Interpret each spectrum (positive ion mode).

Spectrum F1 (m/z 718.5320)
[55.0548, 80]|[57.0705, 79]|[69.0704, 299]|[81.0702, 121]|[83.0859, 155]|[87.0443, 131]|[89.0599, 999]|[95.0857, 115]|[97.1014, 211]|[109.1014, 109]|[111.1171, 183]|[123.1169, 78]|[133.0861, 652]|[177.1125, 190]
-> [M+NH4]+ of C35H72O13; a weak lead is CCCCCCCCCCCOCCOCCOCCOCCOCCOCCOCCOCCOCCOCCOCCOCCO or something close to it. (p = 0.52). It comes off at 214 s.
Candidates for C35H72O13 [M+NH4]+, with the chance of each: CCCCCCCCCCCOCCOCCOCCOCCOCCOCCOCCOCCOCCOCCOCCOCCO 24%; other 76%

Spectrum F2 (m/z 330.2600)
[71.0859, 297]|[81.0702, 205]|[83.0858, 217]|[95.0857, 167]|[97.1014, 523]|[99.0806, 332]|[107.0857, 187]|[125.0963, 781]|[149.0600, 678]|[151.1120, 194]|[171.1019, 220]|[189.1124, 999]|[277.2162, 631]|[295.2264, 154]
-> Small ions: 107.0857 C8H11+, 97.1014 C7H13+, 83.0858 C6H11+, 81.0702 C6H9+, 71.0859 C5H11+. It comes off at 214 s.

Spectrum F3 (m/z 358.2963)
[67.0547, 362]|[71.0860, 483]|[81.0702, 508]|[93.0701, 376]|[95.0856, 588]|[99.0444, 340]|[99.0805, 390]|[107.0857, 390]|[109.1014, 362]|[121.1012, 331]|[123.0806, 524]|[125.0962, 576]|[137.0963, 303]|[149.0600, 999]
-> Fragments: 149.0600 C9H9O2+, 125.0962 C8H13O+, 123.0806 C8H11O+, 95.0856 C7H11+, 81.0702 C6H9+, 71.0860 C5H11+. Best ion formula, uncertain: C20H40NO4+. (p = 0.67). It comes off at 214 s.

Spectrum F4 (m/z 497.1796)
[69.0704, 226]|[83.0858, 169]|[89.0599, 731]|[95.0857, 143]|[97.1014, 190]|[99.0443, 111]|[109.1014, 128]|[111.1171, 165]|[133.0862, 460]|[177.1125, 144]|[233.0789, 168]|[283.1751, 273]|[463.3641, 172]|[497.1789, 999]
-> C25H30NaO9+; most likely C25H30O9 as [M+Na]+. No structure assigned. This scan alone may not settle the call. (p = 0.82). It comes off at 215 s.

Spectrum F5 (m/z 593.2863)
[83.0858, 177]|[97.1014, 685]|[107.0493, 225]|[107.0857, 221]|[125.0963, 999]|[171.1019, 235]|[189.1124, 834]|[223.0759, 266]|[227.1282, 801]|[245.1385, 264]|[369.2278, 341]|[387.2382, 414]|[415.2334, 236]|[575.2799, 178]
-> Best ion formula, uncertain: C38H41O6+. Another ion of the same compound would help confirm this. (p = 0.51). It comes off at 215 s.

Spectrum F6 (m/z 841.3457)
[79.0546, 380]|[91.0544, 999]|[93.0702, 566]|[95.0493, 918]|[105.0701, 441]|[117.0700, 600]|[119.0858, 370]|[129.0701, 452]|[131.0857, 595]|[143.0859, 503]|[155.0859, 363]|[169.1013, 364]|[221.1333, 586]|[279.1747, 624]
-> Small ions: 143.0859 C11H11+, 131.0857 C10H11+, 117.0700 C9H9+, 93.0702 C7H9+, 91.0544 C7H7+. It comes off at 215 s.

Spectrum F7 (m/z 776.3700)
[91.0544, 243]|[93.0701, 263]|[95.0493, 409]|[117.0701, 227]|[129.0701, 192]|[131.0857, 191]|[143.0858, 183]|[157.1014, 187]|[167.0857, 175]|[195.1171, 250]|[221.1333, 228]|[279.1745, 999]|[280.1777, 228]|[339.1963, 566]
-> Fragments: 339.1963 C22H27O3+, 279.1745 C20H23O+, 195.1171 C15H15+, 95.0493 C6H7O+, 93.0701 C7H9+, 91.0544 C7H7+. C36H58NO17+; most likely C36H54O17 as [M+NH4]+. No structure assigned. (p = 0.85). It comes off at 215 s.

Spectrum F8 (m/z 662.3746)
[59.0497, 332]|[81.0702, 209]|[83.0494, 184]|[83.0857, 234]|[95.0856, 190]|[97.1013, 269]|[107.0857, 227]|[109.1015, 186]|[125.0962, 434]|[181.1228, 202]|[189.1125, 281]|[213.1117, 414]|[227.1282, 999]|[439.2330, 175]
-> Fragments: 227.1282 C12H19O4+, 213.1117 C11H17O4+, 125.0962 C8H13O+. Best ion formula, uncertain: C32H56NO13+. (p = 0.78). It comes off at 215 s.

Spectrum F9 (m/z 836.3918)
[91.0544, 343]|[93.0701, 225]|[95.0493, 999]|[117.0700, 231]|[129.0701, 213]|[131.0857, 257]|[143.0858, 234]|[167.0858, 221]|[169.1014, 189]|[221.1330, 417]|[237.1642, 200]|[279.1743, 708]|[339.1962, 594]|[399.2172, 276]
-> Small ions: 143.0858 C11H11+, 131.0857 C10H11+, 117.0700 C9H9+, 93.0701 C7H9+, 91.0544 C7H7+. It comes off at 216 s.

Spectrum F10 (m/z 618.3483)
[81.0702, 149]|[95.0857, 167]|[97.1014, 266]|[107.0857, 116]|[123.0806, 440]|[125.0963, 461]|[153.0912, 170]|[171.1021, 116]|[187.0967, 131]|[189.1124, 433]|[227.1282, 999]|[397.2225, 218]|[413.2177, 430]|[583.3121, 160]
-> Formula candidates: C30H52NO12+ 0.30. Mass differences fit H2O + NH3 to 583.3121. Small ions: 107.0857 C8H11+, 97.1014 C7H13+, 95.0857 C7H11+, 81.0702 C6H9+. It comes off at 216 s.

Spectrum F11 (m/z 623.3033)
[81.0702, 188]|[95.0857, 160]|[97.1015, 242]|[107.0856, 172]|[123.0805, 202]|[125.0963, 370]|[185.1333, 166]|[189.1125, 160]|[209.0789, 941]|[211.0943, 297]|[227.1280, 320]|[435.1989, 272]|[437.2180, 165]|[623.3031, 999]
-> Main product ions: 227.1280 C12H19O4+, 211.0943 C9H16NaO4+, 209.0789 C9H14NaO4+, 125.0963 C8H13O+, 123.0805 C8H11O+, 97.1015 C7H13+. Best ion formula, uncertain: C30H48NaO12+. (p = 0.58). It comes off at 216 s.

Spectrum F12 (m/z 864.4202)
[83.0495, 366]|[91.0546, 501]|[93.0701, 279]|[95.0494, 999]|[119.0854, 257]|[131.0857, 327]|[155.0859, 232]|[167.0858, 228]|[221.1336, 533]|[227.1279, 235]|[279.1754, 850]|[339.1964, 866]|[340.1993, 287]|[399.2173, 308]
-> Small ions: 155.0859 C12H11+, 131.0857 C10H11+, 119.0854 C9H11+, 93.0701 C7H9+, 91.0546 C7H7+. It comes off at 216 s.

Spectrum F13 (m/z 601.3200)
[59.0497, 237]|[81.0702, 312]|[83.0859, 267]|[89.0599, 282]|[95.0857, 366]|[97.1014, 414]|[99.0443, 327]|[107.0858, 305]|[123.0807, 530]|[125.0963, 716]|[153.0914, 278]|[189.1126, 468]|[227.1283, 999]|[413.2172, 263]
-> C30H49O12+; most likely C30H48O12 as [M+H]+. No structure assigned. This scan alone may not settle the call. (p = 0.81). It comes off at 216 s.

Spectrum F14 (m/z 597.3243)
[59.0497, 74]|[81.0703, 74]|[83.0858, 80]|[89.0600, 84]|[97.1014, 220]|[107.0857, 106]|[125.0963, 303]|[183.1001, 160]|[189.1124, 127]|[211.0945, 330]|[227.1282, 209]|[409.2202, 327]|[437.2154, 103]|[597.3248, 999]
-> Peaks explained: 211.0945 C9H16NaO4+, 125.0963 C8H13O+. Best ion formula, uncertain: C29H50NaO11+. It comes off at 217 s.

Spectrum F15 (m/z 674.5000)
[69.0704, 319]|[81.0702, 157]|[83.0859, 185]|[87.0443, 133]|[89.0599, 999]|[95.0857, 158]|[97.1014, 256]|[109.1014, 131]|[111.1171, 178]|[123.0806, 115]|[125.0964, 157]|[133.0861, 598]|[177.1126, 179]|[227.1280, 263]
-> Main product ions: 227.1280 C12H19O4+, 133.0861 C6H13O3+, 89.0599 C4H9O2+, 69.0704 C5H9+. [M+NH4]+ of C33H68O12; a weak lead is CCCCCCCCCCCOCCOCCOCCOCCOCCOCCOCCOCCOCCOCCOCCO or something close to it. (p = 0.51). It comes off at 217 s.
Candidates for C33H68O12 [M+NH4]+, with the chance of each: CCCCCCCCCCCOCCOCCOCCOCCOCCOCCOCCOCCOCCOCCOCCO 11%; other 89%

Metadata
Organism: Homo sapiens
Acquired on: Q Exactive
Study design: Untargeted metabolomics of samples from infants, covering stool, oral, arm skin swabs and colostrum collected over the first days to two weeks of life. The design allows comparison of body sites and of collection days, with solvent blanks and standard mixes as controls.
This injection: extract: ethanol-water (9:1); method: C18 reverse phase, positive ESI, Q Exactive; material: feces
